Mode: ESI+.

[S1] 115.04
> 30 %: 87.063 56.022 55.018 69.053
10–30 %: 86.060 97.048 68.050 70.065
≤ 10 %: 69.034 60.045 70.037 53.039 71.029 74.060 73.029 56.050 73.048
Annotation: Small ions: 69.034 C4H5O+, 55.018 C3H3O+, 53.039 C4H5+. Retention 1040 s.

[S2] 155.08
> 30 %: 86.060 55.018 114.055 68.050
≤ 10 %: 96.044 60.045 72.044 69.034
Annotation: Small ions: 114.055 C5H8NO2+, 96.044 C5H6NO+, 86.060 C4H8NO+, 72.044 C3H6NO+, 68.050 C4H6N+, 60.045 C2H6NO+, 55.018 C3H3O+. Retention 1041 s.

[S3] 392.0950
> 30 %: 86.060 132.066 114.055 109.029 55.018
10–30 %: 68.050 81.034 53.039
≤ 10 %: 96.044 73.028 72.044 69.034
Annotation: Small ions: 132.066 C5H10NO3+, 114.055 C5H8NO2+, 109.029 C6H5O2+, 86.060 C4H8NO+, 81.034 C5H5O+, 68.050 C4H6N+, 55.018 C3H3O+, 53.039 C4H5+. Retention 1041 s.

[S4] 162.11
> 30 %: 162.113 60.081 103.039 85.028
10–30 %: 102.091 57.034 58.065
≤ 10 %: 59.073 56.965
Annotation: Not annotated. Retention 1042 s.

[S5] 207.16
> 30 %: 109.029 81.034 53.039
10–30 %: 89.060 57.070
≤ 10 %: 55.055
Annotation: Small ions: 89.060 C4H9O2+, 57.070 C4H9+. Retention 1043 s.

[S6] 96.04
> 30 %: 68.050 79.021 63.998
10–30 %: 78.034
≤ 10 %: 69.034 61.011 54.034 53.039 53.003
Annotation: Not annotated. Retention 1044 s.

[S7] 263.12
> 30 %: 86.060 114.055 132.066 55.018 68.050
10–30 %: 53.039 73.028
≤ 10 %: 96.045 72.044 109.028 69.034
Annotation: Possibly a dimer of the ion at 132.066. Small ions: 96.045 C5H6NO+, 86.060 C4H8NO+, 72.044 C3H6NO+, 68.050 C4H6N+, 55.018 C3H3O+, 53.039 C4H5+. Retention 1045 s.

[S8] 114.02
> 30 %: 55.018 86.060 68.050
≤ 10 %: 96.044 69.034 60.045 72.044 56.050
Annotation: Small ions: 55.018 C3H3O+. Retention 1046 s.

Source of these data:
Instrument: Q Exactive
Material: metabolite standard mixture 3 (sugars, organic acids, phosphates, nucleotides)
Method: MS/MS fragmentation, positive mode
Run type: standard
Title: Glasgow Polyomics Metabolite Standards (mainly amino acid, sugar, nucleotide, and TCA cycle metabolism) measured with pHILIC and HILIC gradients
